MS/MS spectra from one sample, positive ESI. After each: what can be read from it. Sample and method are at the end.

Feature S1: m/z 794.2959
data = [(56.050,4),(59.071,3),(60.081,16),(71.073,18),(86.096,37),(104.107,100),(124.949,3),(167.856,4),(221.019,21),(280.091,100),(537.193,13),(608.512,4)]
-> Low-mass fragments fit 104.107 C5H14NO+, 86.096 C5H12N+, 60.081 C3H10N+. Often a marker: 104.107 (choline), 86.096 (leucine or isoleucine immonium); isomers are possible. Observed at 934 s.

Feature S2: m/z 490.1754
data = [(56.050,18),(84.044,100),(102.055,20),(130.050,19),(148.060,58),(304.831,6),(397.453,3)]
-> Formula candidates: C17H32NO15+ (82% of fragment height); C30H24N3O4+ (82% of fragment height); C21H34NO8P2+ (82% of fragment height). Low-mass fragments fit 148.060 C5H10NO4+, 130.050 C5H8NO3+, 102.055 C4H8NO2+, 84.044 C4H6NO+, 56.050 C3H6N+. Often a marker: 84.044 (glutamate or glutamine fragment); isomers are possible. Observed at 984 s.

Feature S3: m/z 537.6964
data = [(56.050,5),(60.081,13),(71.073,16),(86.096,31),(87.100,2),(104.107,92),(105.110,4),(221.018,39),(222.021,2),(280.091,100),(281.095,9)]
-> Low-mass fragments fit 104.107 C5H14NO+, 86.096 C5H12N+, 60.081 C3H10N+. Often a marker: 104.107 (choline), 86.096 (leucine or isoleucine immonium); isomers are possible. Observed at 935 s.

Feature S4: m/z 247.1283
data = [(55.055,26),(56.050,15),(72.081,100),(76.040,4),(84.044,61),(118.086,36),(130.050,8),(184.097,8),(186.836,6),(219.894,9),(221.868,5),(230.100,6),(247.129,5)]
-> Likely gamma-glutamylvaline, CC(C)C(NC(=O)CCC(N)C(=O)O)C(=O)O (C10H18N2O5, [M+H]+). Observed at 955 s.
Assigned peaks: 247.129 = C10H19N2O5+ (precursor) | 184.097 = C9H14NO3+ (loss of CH5NO2) | 130.050 = C5H8NO3+ (piece *C(=O)CCC(N)C(=O)O) | 118.086 = C5H12NO2+ (piece *NC(C(=O)O)C(C)C) | 84.044 = C4H6NO+ (loss of C6H13NO4) | 76.040 = C2H6NO2+ (loss of C8H13NO3) | 72.081 = C4H10N+ valine immonium | 56.050 = C3H6N+ (loss of C7H13NO5) | 55.055 = C4H7+ (loss of C6H12N2O5)
Ranked candidates for C10H18N2O5 [M+H]+: 70% gamma-glutamylvaline, CC(C)C(NC(=O)CCC(N)C(=O)O)C(=O)O | 4% 2-amino-5-[[(1S)-1-carboxybutyl]amino]-5-oxopentanoic acid, CCCC(NC(=O)CCC(N)C(=O)O)C(=O)O | 26% none of these

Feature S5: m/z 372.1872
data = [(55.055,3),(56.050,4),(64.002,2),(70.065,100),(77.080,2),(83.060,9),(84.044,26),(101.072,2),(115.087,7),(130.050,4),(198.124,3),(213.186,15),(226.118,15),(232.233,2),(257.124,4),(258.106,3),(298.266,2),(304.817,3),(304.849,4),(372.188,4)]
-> Formula candidates: C15H26N5O6+ (67% of fragment height). If right, neutral C15H25N5O6, [M+H]+. If C15H26N5O6+: fragment formulas: 257.124 C10H17N4O4+, 226.118 C10H16N3O3+, 130.050 C5H8NO3+, 115.087 C5H11N2O+, 84.044 C4H6NO+, 83.060 C4H7N2+, 70.065 C4H8N+. Observed at 974 s.

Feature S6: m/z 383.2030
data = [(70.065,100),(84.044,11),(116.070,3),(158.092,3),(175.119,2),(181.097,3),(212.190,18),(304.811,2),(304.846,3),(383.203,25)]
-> [M+H]+ of C16H26N6O5; a weak lead is PyroGlu-Pro-Arg, NC(N)=NCCCC(NC(=O)C1CCCN1C(=O)C1CCC(=O)N1)C(=O)O or something close to it. Observed at 970 s.
Assigned peaks: 383.203 = C16H27N6O5+ (precursor) | 84.044 = C4H6NO+ | 70.065 = C4H8N+
Ranked candidates for C16H26N6O5 [M+H]+: 57% PyroGlu-Pro-Arg, NC(N)=NCCCC(NC(=O)C1CCCN1C(=O)C1CCC(=O)N1)C(=O)O | 43% none of these

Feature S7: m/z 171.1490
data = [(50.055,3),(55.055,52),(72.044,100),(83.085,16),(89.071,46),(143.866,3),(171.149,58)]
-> Likely formula C9H18N2O ([M+H]+, ion C9H19N2O+). Observed at 967 s.
Assigned peaks: 171.149 = C9H19N2O+ (precursor) | 89.071 = C3H9N2O+ (loss of C6H10) | 83.085 = C6H11+ (loss of C3H8N2O) | 72.044 = C3H6NO+ (loss of C6H13N) | 55.055 = C4H7+ (loss of C5H12N2O)
Ranked candidates for C9H18N2O [M+H]+: 14% 3-Cyclohexyl-1,1-dimethylurea, CN(C)C(=O)NC1CCCCC1 | 86% none of these

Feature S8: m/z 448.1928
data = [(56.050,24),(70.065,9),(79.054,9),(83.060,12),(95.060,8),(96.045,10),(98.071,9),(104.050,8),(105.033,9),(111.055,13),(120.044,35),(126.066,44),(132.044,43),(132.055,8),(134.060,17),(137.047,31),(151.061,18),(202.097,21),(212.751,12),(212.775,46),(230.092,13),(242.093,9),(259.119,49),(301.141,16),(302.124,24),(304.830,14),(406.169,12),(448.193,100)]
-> [M+H]+ of C19H25N7O6; a weak lead is NC1=NC2NCC(CNc3ccc(C(=O)NC(CCC(=O)O)C(=O)O)cc3)NC2C(=O)N1 or something close to it. Observed at 980 s.
Assigned peaks: 448.193 = C19H26N7O6+ (precursor) | 302.124 = C14H16N5O3+ (loss of C5H10N2O3) | 301.141 = C14H17N6O2+ (loss of C5H9NO4) | 259.119 = C13H15N4O2+ (loss of C6H11N3O4) | 242.093 = C13H12N3O2+ | 230.092 = C12H12N3O2+ | 202.097 = C11H12N3O+ | 151.061 = C6H7N4O+ | 137.047 = C7H7NO2+• | 134.060 = C8H8NO+ | 132.055 = C7H6N3+ | 132.044 = C8H6NO+ | 126.066 = C5H8N3O+ | 120.044 = C7H6NO+ | 111.055 = C5H7N2O+ | 105.033 = C7H5O+ | 104.050 = C7H6N+ | 98.071 = C4H8N3+ | 96.045 = C5H6NO+ | 95.060 = C5H7N2+ | 83.060 = C4H7N2+ | 79.054 = C6H7+ | 70.065 = C4H8N+ | 56.050 = C3H6N+
Ranked candidates for C19H25N7O6 [M+H]+: 37% NC1=NC2NCC(CNc3ccc(C(=O)NC(CCC(=O)O)C(=O)O)cc3)NC2C(=O)N1 | 63% none of these

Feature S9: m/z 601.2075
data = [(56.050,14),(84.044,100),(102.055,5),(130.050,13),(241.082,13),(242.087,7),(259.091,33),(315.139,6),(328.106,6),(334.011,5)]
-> Low-mass fragments fit 130.050 C5H8NO3+, 102.055 C4H8NO2+, 84.044 C4H6NO+, 56.050 C3H6N+. Often a marker: 84.044 (glutamate or glutamine fragment); isomers are possible. Observed at 983 s.

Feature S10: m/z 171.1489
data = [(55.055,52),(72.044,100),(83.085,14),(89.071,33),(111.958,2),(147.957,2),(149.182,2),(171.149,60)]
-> Likely 3-Cyclohexyl-1,1-dimethylurea, CN(C)C(=O)NC1CCCCC1 (C9H18N2O, [M+H]+). Observed at 993 s.
Assigned peaks: 171.149 = C9H19N2O+ (precursor) | 89.071 = C3H9N2O+ (loss of C6H10) | 83.085 = C6H11+ (piece *C1CCCCC1) | 72.044 = C3H6NO+ (loss of C6H13N) | 55.055 = C4H7+ (loss of C5H12N2O)
Ranked candidates for C9H18N2O [M+H]+: 71% 3-Cyclohexyl-1,1-dimethylurea, CN(C)C(=O)NC1CCCCC1 | 29% none of these

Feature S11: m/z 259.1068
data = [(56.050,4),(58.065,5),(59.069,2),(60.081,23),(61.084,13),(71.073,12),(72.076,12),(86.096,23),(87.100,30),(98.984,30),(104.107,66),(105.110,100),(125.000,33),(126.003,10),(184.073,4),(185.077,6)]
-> Low-mass fragments fit 104.107 C5H14NO+, 86.096 C5H12N+, 60.081 C3H10N+. Often a marker: 104.107 (choline); isomers are possible. Observed at 936 s.

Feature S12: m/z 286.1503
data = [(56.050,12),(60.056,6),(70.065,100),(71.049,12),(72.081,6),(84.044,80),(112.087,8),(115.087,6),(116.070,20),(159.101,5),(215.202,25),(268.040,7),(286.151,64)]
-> Likely formula C11H19N5O4 ([M+H]+, ion C11H20N5O4+). Observed at 947 s.
Assigned peaks: 286.151 = C11H20N5O4+ (precursor) | 159.101 = C8H15O3+ (loss of C3H5N5O) | 116.070 = C5H10NO2+ (loss of C6H10N4O2) | 115.087 = C5H11N2O+ (loss of C6H9N3O3) | 112.087 = C5H10N3+ (loss of C6H10N2O4) | 84.044 = C4H6NO+ | 72.081 = C4H10N+ | 71.049 = C4H7O+ | 70.065 = C4H8N+ | 56.050 = C3H6N+

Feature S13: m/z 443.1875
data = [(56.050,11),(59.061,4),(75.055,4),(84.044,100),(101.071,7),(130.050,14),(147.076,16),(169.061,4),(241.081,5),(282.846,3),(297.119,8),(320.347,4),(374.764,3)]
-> Low-mass fragments fit 147.076 C5H11N2O3+, 130.050 C5H8NO3+, 101.071 C4H9N2O+, 84.044 C4H6NO+, 56.050 C3H6N+. Often a marker: 84.044 (glutamate or glutamine fragment); isomers are possible. Observed at 957 s.

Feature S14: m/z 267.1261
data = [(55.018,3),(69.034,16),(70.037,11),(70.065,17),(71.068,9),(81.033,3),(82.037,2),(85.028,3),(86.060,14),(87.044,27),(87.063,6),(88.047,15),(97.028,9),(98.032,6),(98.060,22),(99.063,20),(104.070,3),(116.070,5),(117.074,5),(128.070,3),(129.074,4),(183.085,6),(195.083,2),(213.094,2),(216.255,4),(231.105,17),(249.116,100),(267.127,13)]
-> Precursor loses H2O to 249.116, 2 H2O to 231.105. Low-mass fragments fit 98.060 C5H8NO+, 87.044 C4H7O2+, 86.060 C4H8NO+, 70.065 C4H8N+, 69.034 C4H5O+. Often a marker: 70.065 (proline immonium); isomers are possible. Observed at 991 s.

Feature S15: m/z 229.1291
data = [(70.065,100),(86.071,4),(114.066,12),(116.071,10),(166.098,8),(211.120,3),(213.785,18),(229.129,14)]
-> Likely CC1NC(=NCCCC(N)C(=O)O)N=C1O (C9H16N4O3, [M+H]+). Observed at 965 s.
Assigned peaks: 229.129 = C9H17N4O3+ (precursor) | 166.098 = C8H12N3O+ (loss of CH5NO2) | 116.071 = C5H10NO2+ (piece *CCCC(N)C(=O)O) | 114.066 = C4H8N3O+ (piece *N=C1N=C(O)C(C)N1) | 86.071 = C3H8N3+ (loss of C6H9NO3) | 70.065 = C4H8N+ (loss of C5H9N3O3)
Ranked candidates for C9H16N4O3 [M+H]+: 87% CC1NC(=NCCCC(N)C(=O)O)N=C1O | 13% none of these

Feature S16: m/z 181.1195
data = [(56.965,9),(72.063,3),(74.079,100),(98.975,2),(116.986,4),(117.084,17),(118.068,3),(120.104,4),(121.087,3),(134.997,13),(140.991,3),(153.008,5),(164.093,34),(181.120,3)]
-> Precursor loses NH3 to 164.093. Low-mass fragments fit 164.093 C7H10N5+. Observed at 949 s.

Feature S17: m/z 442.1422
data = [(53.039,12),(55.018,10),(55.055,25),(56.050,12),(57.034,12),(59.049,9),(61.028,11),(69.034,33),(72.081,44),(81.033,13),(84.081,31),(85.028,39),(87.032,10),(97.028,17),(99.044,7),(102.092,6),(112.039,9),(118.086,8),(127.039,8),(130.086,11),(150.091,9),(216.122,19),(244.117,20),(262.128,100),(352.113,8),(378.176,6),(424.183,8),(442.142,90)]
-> Formula candidates: C16H25N3NaO10+ (100% of fragment height). Low-mass fragments fit 150.091 C9H12NO+, 130.086 C6H12NO2+, 127.039 C6H7O3+, 118.086 C5H12NO2+, 112.039 C5H6NO2+, 99.044 C5H7O2+, 97.028 C5H5O2+, 85.028 C4H5O2+, 84.081 C5H10N+, 81.033 C5H5O+, 72.081 C4H10N+, 69.034 C4H5O+, 61.028 C2H5O2+, 59.049 C3H7O+, 57.034 C3H5O+, 56.050 C3H6N+, 55.055 C4H7+, 55.018 C3H3O+, 53.039 C4H5+. Often a marker: 84.081 (lysine or pipecolate immonium); isomers are possible. Observed at 981 s.

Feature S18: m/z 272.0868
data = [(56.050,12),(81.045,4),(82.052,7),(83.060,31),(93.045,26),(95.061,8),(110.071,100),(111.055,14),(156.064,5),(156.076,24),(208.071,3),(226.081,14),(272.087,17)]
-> [M+H]+ of C10H13N3O6; a weak lead is O=C(CC(O)C(=O)O)NC(Cc1cnc[nH]1)C(=O)O or something close to it. Observed at 986 s.
Assigned peaks: 272.087 = C10H14N3O6+ (precursor) | 226.081 = C9H12N3O4+ (loss of CH2O2) | 156.076 = C6H10N3O2+ (loss of C4H4O4) | 111.055 = C5H7N2O+ (loss of C5H7NO5) | 110.071 = C5H8N3+ (loss of C5H6O6) | 95.061 = C5H7N2+ (loss of C5H7NO6) | 93.045 = C5H5N2+ (loss of C5H9NO6) | 83.060 = C4H7N2+ (loss of C6H7NO6) | 56.050 = C3H6N+
Ranked candidates for C10H13N3O6 [M+H]+: 36% O=C(CC(O)C(=O)O)NC(Cc1cnc[nH]1)C(=O)O | 10% O=C(O)CC(O)C(=O)NC(Cc1cnc[nH]1)C(=O)O (in silico) | 54% none of these

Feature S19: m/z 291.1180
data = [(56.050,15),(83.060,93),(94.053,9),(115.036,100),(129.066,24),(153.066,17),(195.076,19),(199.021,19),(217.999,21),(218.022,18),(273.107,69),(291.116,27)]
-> Precursor loses H2O to 273.107, C6H10O5 to 129.066. Low-mass fragments fit 153.066 C7H9N2O2+, 129.066 C5H9N2O2+, 83.060 C4H7N2+, 56.050 C3H6N+. Observed at 967 s.

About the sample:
Acquired on: Q Exactive
Method: positive mode, MS2
Run type: pooled QC
Data set: "BeerOmics" Cold Spring Harbor metabolomics course
